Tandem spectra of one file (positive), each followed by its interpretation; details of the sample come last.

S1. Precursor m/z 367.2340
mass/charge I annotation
55.0550 4
57.0708 19 C4H9+
58.0660 3
59.0498 17 C3H7O+
59.0612 11 C2H7N2+
60.0816 15 C3H10N+
67.0549 4
69.0705 3
81.0704 4 C6H9+
85.0289 100 C4H5O2+
86.0322 6
89.0602 12
92.0223 6
93.0700 9 C7H9+
95.0860 13 C7H11+
103.0755 3
107.0857 4 C8H11+
109.1012 3
121.1012 11 C9H13+
157.0498 5 C7H9O4+
163.1477 4 C12H19+
194.9776 3
216.7808 3
235.1084 3
275.1757 4
318.1811 46 C17H24N3O3+
325.1374 3
350.2072 83
Result: Best ion formula, uncertain: C18H31N4O4+. Estimated probability 0.60. RT 2.0 min.

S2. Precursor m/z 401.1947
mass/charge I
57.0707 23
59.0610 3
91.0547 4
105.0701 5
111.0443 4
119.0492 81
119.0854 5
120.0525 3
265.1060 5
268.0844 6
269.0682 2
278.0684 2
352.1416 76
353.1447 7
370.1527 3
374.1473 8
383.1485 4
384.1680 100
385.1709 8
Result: Likely metal adduct ion. Estimated probability 0.53. RT 2.0 min.

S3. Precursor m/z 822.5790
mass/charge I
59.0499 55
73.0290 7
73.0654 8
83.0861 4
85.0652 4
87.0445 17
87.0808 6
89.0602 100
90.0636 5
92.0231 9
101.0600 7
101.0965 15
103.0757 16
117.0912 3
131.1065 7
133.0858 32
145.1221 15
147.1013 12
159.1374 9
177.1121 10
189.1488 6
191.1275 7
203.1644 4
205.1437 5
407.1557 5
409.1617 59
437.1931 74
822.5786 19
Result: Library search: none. Formula: undetermined. Low-mass fragments fit 133.0858 C6H13O3+, 131.1065 C7H15O2+, 103.0757 C5H11O2+, 101.0965 C6H13O+, 101.0600 C5H9O2+, 89.0602 C4H9O2+, 87.0808 C5H11O+, 87.0445 C4H7O2+, 73.0654 C4H9O+, 73.0290 C3H5O2+. Often a marker: 133.0858 (polyethylene glycol unit), 89.0602 (polyethylene glycol unit); isomers are possible. RT 2.0 min.

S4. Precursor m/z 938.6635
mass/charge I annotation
69.0706 3
73.0291 6 C3H5O2+
73.0653 5 C4H9O+
83.0860 6 C6H11+
85.0655 4
87.0445 14 C4H7O2+
87.0808 8 C5H11O+
89.0602 100 C4H9O2+
101.0601 8 C5H9O2+
101.0965 22 C6H13O+
103.0757 19 C5H11O2+
115.1122 4 C7H15O+
117.0913 7 C6H13O2+
129.0914 3
131.0708 3
131.1067 8 C7H15O2+
133.0860 26 C6H13O3+
145.1221 23 C8H17O2+
147.1015 8 C7H15O3+
159.1378 19 C9H19O2+
161.1179 3
175.1334 3
177.1113 8
189.1482 9 C10H21O3+
191.1279 6 C9H19O4+
203.1639 11 C11H23O3+
938.6602 53 C45H96NO18+ precursor
Result: Best ion formula, uncertain: C45H96NO18+. Estimated probability 0.56. RT 2.1 min.

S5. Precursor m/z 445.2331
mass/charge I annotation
57.0707 4 C4H9+
59.0612 100 C2H7N2+
60.0814 5 C3H10N+
69.0454 49 C3H5N2+
89.0602 2
92.0200 3
105.0702 14 C8H9+
107.0855 2
119.0857 16 C9H11+
135.0804 3
376.2595 22
377.2624 7
Result: Best ion formula, uncertain: C24H33N2O6+. Another ion of the same compound would help confirm this. Estimated probability 0.83. RT 2.1 min.

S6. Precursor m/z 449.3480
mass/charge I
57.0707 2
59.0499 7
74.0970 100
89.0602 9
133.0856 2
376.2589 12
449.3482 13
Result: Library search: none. Formula candidates: C25H45N4O3+, score 0.42. Low-mass fragments fit 89.0602 C4H9O2+, 74.0970 C4H12N+. RT 2.1 min.

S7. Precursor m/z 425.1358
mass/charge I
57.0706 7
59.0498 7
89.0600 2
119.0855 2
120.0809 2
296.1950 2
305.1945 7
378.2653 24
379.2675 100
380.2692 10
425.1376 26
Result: The ion is C22H26KO6+. Another ion of the same compound would help confirm this. Much of the strong signal is not assigned to this ion. RT 2.1 min.

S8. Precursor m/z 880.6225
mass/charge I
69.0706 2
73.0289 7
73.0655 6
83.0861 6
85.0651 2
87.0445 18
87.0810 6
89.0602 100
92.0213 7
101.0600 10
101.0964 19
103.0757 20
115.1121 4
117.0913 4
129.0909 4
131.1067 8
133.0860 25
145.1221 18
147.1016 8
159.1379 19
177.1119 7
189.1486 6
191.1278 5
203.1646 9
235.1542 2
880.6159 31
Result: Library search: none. Formula: undetermined. Low-mass fragments fit 159.1379 C9H19O2+, 147.1016 C7H15O3+, 133.0860 C6H13O3+, 131.1067 C7H15O2+, 103.0757 C5H11O2+, 101.0964 C6H13O+, 101.0600 C5H9O2+, 89.0602 C4H9O2+, 87.0810 C5H11O+, 87.0445 C4H7O2+, 83.0861 C6H11+, 73.0289 C3H5O2+. Often a marker: 133.0860 (polyethylene glycol unit), 89.0602 (polyethylene glycol unit); isomers are possible. RT 2.0 min.

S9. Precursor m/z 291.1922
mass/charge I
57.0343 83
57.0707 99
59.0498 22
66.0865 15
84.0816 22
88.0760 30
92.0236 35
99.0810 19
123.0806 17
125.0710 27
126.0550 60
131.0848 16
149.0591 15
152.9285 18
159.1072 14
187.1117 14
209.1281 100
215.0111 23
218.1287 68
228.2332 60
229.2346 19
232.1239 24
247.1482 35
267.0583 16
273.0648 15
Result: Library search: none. Formula: undetermined. Low-mass fragments fit 123.0806 C8H11O+, 99.0810 C6H11O+, 88.0760 C4H10NO+. RT 2.1 min.

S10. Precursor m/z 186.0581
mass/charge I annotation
56.0502 1
57.0706 1
69.0706 2 C5H9+
74.0968 1
83.0859 2 C6H11+
84.9602 20
86.0969 7 C5H12N+
88.0220 4 C3H6NS+
92.0239 1
93.0576 4 C6H7N+•
98.0602 1
102.9706 3
106.0654 17 C7H8N+
109.1014 1
112.0760 3 C6H10NO+
121.9663 3
123.1169 1
125.1077 1
126.0913 7 C7H12NO+
127.0949 1
130.1590 3
143.1178 1
154.1223 2
158.0601 1
168.0476 5 C8H10NOS+
186.0580 100 C8H12NO2S+ precursor
Result: Best ion formula, uncertain: C8H12NO2S+. Estimated probability 0.62. RT 2.0 min.

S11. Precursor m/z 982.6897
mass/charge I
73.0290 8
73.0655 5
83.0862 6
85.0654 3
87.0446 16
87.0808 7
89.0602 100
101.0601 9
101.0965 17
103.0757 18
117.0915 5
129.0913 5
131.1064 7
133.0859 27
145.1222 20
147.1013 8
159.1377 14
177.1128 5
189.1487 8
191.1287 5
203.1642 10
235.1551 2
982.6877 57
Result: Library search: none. Formula: undetermined. Low-mass fragments fit 145.1222 C8H17O2+, 133.0859 C6H13O3+, 117.0915 C6H13O2+, 103.0757 C5H11O2+, 101.0965 C6H13O+, 101.0601 C5H9O2+, 89.0602 C4H9O2+, 87.0808 C5H11O+, 87.0446 C4H7O2+, 83.0862 C6H11+, 73.0290 C3H5O2+. Often a marker: 133.0859 (polyethylene glycol unit), 89.0602 (polyethylene glycol unit); isomers are possible. RT 2.0 min.

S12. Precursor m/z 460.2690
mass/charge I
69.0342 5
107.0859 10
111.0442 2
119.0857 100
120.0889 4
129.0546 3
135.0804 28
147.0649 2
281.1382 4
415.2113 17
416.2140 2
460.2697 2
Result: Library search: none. Formula candidates: C26H38NO6+, score 0.84. If C26H38NO6+: fragments: 415.2113 C24H31O6+, 281.1382 C15H21O5+, 135.0804 C9H11O+, 119.0857 C9H11+, 107.0859 C8H11+, 69.0342 C4H5O+. RT 2.0 min.

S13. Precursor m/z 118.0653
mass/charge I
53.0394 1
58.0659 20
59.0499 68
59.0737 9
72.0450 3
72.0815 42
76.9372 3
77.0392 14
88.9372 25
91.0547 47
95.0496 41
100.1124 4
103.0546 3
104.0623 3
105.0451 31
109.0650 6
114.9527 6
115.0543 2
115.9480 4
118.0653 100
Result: Best ion formula, uncertain: C8H8N+. Possibly formed in the source. RT 2.0 min.

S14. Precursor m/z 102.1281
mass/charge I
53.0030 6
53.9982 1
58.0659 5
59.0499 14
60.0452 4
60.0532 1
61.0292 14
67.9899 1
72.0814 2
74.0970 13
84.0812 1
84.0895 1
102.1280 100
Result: Best ion formula, uncertain: C6H16N+. RT 2.0 min.

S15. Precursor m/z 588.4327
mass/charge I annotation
55.0551 7 C4H7+
57.0706 17 C4H9+
59.0499 83 C3H7O+
73.0290 6 C3H5O2+
73.0654 5 C4H9O+
83.0860 5 C6H11+
87.0446 12 C4H7O2+
87.0810 8 C5H11O+
89.0602 100 C4H9O2+
92.0204 6
101.0601 7 C5H9O2+
101.0964 19 C6H13O+
103.0756 23 C5H11O2+
115.1120 6 C7H15O+
117.0912 4 C6H13O2+
129.0914 4 C7H13O2+
131.1068 8 C7H15O2+
133.0860 28 C6H13O3+
145.1221 18 C8H17O2+
147.1013 11 C7H15O3+
159.1377 22 C9H19O2+
173.1530 4
177.1116 6
189.1488 4 C10H21O3+
191.1273 7 C9H19O4+
203.1640 9 C11H23O3+
571.4047 7
588.4318 27 C28H62NO11+ precursor
Result: C28H62NO11+; most likely C28H58O11 as [M+NH4]+. No structure assigned. Estimated probability 0.81. RT 2.1 min.
Candidates for C28H58O11 [M+NH4]+, with the chance of each: CCCCOCCOCCOCCOCCOCCOCCOCCOCCOCCOCCOCCCC (0.22) | not listed (0.78)

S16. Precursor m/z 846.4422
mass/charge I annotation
69.0341 6 C4H5O+
83.0497 2
89.0601 3
107.0857 10 C8H11+
111.0442 2
119.0856 100 C9H11+
120.0888 3
129.0545 3
135.0803 33 C9H11O+
147.0651 2
281.1377 5
415.2110 33
416.2141 4
Result: C48H64NO12+; most likely C24H30O6 as [2M+NH4]+. No structure assigned. Another ion of the same compound would help confirm this. Estimated probability 0.73. RT 2.1 min.

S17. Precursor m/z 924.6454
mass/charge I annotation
73.0290 7 C3H5O2+
73.0653 3
83.0861 6 C6H11+
85.0653 2
87.0446 18 C4H7O2+
87.0808 6 C5H11O+
89.0602 100 C4H9O2+
101.0600 10 C5H9O2+
101.0964 15 C6H13O+
103.0757 17 C5H11O2+
117.0912 5 C6H13O2+
129.0911 5 C7H13O2+
131.1066 7 C7H15O2+
133.0859 26 C6H13O3+
145.1223 16 C8H17O2+
147.1015 8 C7H15O3+
159.1373 13
161.1174 2
177.1120 7 C8H17O4+
189.1482 7 C10H21O3+
191.1277 5 C9H19O4+
203.1644 7 C11H23O3+
924.6453 35 C44H94NO18+ precursor
Result: Best ion formula, uncertain: C44H94NO18+. Estimated probability 0.59. RT 2.0 min.

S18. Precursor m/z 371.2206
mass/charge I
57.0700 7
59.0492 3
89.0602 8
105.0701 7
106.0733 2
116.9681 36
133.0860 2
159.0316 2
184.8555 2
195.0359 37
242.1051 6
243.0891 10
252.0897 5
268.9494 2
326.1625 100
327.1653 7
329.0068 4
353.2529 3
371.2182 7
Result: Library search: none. Formula: undetermined. Low-mass fragments fit 105.0701 C8H9+, 89.0602 C4H9O2+, 57.0700 C4H9+. RT 2.0 min.

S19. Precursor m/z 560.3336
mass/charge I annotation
59.0499 5 C3H7O+
60.0816 9 C3H10N+
86.0969 28 C5H12N+
89.0602 9
92.0187 2
101.0964 3
104.1073 80 C5H14NO+
124.9997 12 C2H6O4P+
184.0732 100 C5H15NO4P+
185.0768 4
524.3124 3
542.3238 54 C28H49NO7P+
543.3268 9
560.3312 3 C28H51NO8P+ precursor
Result: C28H51NO8P+; most likely C28H50NO8P as [M+H]+. No structure assigned. Likely class: Glycerophospholipids. Estimated probability 0.97. RT 2.1 min.

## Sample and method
Organism or sample type: Homo sapiens
MS platform: Q-Exactive MS
Study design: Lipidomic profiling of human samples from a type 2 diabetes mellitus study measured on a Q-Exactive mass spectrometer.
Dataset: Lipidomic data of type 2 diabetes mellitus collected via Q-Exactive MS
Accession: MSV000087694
